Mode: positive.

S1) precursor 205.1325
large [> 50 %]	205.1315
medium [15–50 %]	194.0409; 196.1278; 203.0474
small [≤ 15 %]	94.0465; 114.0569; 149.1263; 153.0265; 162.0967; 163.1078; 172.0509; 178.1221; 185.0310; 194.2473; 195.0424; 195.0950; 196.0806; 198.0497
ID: Ion formula probably C10H18N2NaO+. A better scan would help confirm this. RT = 206 s

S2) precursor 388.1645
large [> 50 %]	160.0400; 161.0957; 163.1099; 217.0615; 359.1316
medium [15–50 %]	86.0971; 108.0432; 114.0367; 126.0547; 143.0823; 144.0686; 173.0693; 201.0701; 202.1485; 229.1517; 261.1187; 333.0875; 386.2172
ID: Low-mass fragments fit 143.0823 C6H11N2O2+, 86.0971 C5H12N+. Often a marker: 86.0971 (leucine or isoleucine immonium); isomers are possible. RT = 210 s

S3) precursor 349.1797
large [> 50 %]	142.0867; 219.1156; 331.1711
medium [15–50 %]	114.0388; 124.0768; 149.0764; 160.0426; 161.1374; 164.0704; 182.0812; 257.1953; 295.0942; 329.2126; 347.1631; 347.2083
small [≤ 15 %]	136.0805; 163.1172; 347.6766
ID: Ion formula probably C15H29N2O5S+. RT = 209 s

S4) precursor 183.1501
large [> 50 %]	156.1391 [C9H18NO+ (HCN lost)]; 183.1504 [C10H19N2O+ precursor]
small [≤ 15 %]	97.9721; 109.0004; 121.0613; 131.9741; 141.9549; 149.0085; 150.9936; 157.1436; 159.9691; 160.0476; 161.0648; 164.0719; 174.0928; 177.9860
ID: Ion C10H19N2O+, likely [M+H]+ of C10H18N2O; structure open. A better scan would help confirm this. RT = 206 s

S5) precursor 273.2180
large [> 50 %]	86.0967 [C5H12N+ (C9H17NO3 lost)]; 160.1343 [C8H18NO2+ (C6H11NO lost)]; 273.2173 [C14H29N2O3+ precursor]
small [≤ 15 %]	105.0369; 133.0488; 135.0525; 161.1004; 161.1360; 163.1061; 186.0019; 187.0730; 193.1275; 199.1850; 235.1099; 237.1577; 255.1692; 261.1149; 264.1201
ID: Ion C14H29N2O3+, likely [M+H]+ of C14H28N2O3; structure open. Likely class: Carboxylic acids and derivatives. RT = 210 s

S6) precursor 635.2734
large [> 50 %]	591.2832 [C32H39N4O7+ (CO2 lost)]
medium [15–50 %]	140.0687; 287.1410 [C16H19N2O3+]; 305.1518 [C16H21N2O4+]; 450.1995 [C22H30N2O8+•]; 451.2102 [C22H31N2O8+ (C11H8N2O lost)]; 452.2252 [C30H30NO3+ (C3H9N3O6 lost)]; 592.2938; 635.2726 [C33H39N4O9+ precursor]
small [≤ 15 %]	86.0975 [C5H12N+]; 148.0762 [C9H10NO+]; 288.1436; 408.1892; 432.1918; 617.2627 [C33H37N4O8+ (H2O lost)]; 633.2454; 633.2955; 633.3326
ID: Ion formula probably C33H39N4O9+. RT = 208 s

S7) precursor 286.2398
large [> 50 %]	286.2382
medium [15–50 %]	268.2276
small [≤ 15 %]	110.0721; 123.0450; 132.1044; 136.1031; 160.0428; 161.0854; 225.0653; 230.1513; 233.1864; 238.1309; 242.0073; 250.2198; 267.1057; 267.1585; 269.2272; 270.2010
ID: Ion formula probably C16H32NO3+. A better scan would help confirm this. RT = 206 s

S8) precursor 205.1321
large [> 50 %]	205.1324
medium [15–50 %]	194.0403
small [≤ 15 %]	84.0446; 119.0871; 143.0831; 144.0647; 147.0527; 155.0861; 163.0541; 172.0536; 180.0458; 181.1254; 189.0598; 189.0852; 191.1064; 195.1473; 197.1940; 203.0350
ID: Ion formula probably C10H18N2NaO+. A better scan would help confirm this. RT = 207 s

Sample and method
Species: Mus musculus
Instrument: maXis
Preparation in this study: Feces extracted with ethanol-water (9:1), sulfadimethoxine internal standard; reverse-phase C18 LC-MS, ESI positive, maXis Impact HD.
Treatment: normal chow diet
Strain: FVB
Material: feces
Method: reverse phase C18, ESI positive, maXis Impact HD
Time: 5 months
Antibiotics: none
Extract: ethanol-water (9:1)
Health: FVB none
Data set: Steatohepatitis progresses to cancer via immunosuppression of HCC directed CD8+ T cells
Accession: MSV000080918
